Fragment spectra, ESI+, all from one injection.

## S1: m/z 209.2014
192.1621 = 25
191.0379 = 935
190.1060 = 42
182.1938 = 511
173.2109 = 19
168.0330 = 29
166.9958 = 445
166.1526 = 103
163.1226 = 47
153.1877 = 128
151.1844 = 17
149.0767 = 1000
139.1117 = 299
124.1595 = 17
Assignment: Tentative composition C13H25N2+. This scan alone may not settle the call. Some main peaks are unassigned, so the spectrum may be mixed. Retention 1949 s.

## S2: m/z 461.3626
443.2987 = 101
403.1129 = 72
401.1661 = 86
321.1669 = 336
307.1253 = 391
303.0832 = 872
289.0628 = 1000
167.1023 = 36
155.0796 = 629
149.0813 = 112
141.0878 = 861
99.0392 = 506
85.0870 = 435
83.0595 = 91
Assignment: Tentative composition C29H49O4+. This ion alone may not settle the call. Some main peaks are unassigned, so the spectrum may be mixed. Retention 1951 s.

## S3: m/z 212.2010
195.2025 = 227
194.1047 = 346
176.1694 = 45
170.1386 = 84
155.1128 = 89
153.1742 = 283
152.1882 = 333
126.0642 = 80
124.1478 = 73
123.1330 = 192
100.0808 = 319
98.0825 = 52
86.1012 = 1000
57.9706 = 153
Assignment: Tentative composition C13H26NO+. Some main peaks are unassigned, so the spectrum may be mixed. Retention 1956 s.

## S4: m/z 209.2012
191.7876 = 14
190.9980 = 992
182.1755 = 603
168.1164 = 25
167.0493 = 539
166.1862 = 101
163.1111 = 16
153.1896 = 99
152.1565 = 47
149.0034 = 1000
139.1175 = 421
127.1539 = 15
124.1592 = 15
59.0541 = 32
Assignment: The ion is C13H25N2+. This scan alone may not settle the call. Some main peaks are unassigned, so the spectrum may be mixed. Retention 1970 s.

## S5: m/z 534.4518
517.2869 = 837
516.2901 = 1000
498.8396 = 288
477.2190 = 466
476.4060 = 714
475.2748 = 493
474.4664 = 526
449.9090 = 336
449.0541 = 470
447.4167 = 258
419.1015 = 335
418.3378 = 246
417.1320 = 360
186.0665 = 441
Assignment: Tentative composition C33H60NO4+. This scan alone may not settle the call. Retention 1978 s.

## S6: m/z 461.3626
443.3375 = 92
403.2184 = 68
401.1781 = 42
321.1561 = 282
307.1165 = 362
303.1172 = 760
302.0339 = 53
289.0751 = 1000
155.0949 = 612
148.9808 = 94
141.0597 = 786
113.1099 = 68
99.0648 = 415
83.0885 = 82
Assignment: Tentative composition C29H49O4+. This ion alone may not settle the call. Some main peaks are unassigned, so the spectrum may be mixed. Retention 1983 s.

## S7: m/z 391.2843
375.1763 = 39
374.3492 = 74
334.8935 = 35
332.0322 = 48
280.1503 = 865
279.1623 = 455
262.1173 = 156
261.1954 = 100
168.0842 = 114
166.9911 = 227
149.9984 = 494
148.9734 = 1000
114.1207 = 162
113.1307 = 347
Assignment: Tentative composition C24H39O4+. Some main peaks are unassigned, so the spectrum may be mixed. Retention 1984 s.

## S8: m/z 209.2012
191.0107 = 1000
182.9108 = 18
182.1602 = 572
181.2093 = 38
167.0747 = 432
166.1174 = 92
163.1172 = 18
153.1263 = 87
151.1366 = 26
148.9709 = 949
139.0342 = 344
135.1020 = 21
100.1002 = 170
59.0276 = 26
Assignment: Reads as siloxane background ion. This scan alone may not settle the call. Confidence 0.93. Retention 1992 s.

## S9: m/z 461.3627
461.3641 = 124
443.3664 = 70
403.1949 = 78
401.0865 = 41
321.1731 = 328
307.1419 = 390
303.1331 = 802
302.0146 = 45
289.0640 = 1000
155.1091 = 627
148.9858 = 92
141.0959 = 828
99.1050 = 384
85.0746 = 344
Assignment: Tentative composition C29H49O4+. This ion alone may not settle the call. Some main peaks are unassigned, so the spectrum may be mixed. Retention 2004 s.

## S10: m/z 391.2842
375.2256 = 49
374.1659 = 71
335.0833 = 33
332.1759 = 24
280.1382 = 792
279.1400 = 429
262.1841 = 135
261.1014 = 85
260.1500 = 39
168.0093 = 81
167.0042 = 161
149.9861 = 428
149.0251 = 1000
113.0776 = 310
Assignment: Tentative composition C24H39O4+. Some main peaks are unassigned, so the spectrum may be mixed. Retention 2005 s.

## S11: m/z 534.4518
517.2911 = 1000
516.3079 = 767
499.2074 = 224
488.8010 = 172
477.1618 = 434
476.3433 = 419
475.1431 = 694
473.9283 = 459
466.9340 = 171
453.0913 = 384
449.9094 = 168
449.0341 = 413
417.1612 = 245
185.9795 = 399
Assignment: Tentative composition C33H60NO4+. This scan alone may not settle the call. Retention 2009 s.

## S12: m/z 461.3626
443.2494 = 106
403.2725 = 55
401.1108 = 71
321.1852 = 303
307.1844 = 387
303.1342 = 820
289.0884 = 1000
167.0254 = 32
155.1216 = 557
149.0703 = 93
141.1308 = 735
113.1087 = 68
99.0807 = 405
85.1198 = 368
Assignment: Tentative composition C29H49O4+. This ion alone may not settle the call. Some main peaks are unassigned, so the spectrum may be mixed. Retention 2026 s.

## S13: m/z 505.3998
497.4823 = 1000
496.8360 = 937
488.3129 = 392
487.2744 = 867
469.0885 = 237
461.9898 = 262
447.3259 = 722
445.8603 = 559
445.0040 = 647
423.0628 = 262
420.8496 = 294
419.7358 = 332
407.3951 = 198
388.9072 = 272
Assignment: Tentative composition C30H53N2O4+. This scan alone may not settle the call. Retention 2040 s.

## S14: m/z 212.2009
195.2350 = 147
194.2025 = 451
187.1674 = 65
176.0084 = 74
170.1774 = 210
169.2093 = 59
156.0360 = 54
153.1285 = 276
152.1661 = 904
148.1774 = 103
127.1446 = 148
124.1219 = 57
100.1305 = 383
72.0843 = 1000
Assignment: Tentative composition C13H26NO+. This scan alone may not settle the call. Some main peaks are unassigned, so the spectrum may be mixed. Retention 2041 s.

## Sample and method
Acquired on: LTQ Velos ETD
Run details: method: lipidomics LC-MS/MS positive mode; run type: pooled QC
Title: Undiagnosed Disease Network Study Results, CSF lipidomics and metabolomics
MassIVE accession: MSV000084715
